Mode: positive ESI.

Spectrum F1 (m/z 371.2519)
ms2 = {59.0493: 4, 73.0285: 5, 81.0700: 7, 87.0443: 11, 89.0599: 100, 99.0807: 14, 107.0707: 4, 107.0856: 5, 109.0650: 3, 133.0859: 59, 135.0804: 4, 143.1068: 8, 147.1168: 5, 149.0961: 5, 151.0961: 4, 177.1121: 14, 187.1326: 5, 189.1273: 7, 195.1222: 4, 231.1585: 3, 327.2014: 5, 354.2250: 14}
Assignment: Mass differences fit NH3 to 354.2250. Fragments with one fitting formula: 99.0807 C6H11O+, 89.0599 C4H9O2+, 87.0443 C4H7O2+, 81.0700 C6H9+, 73.0285 C3H5O2+. Possible markers: 89.0599 (polyethylene glycol unit). RT = 253 s

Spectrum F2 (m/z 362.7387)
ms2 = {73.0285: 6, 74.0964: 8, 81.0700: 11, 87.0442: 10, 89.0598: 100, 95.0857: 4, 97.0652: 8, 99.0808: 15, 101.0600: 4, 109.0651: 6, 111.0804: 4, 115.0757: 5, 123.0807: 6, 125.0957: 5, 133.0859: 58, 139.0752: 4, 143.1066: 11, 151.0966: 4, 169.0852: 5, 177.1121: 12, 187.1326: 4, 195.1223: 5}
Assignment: Fragments with one fitting formula: 123.0807 C8H11O+, 109.0651 C7H9O+, 99.0808 C6H11O+, 97.0652 C6H9O+, 89.0598 C4H9O2+, 87.0442 C4H7O2+, 81.0700 C6H9+, 74.0964 C4H12N+, 73.0285 C3H5O2+. Possible markers: 89.0598 (polyethylene glycol unit). RT = 254 s

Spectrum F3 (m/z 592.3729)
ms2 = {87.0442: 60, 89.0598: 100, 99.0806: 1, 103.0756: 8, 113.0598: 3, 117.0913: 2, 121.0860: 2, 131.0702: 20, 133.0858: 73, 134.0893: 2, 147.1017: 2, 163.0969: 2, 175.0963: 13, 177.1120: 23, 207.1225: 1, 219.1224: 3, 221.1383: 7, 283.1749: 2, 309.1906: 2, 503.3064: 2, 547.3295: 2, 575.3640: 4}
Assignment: Fragments with one fitting formula: 103.0756 C5H11O2+, 89.0598 C4H9O2+, 87.0442 C4H7O2+. Possible markers: 89.0598 (polyethylene glycol unit). RT = 253 s

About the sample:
Organism listed for the study: Cyanobacteria
Acquired on: Q Exactive
Preparation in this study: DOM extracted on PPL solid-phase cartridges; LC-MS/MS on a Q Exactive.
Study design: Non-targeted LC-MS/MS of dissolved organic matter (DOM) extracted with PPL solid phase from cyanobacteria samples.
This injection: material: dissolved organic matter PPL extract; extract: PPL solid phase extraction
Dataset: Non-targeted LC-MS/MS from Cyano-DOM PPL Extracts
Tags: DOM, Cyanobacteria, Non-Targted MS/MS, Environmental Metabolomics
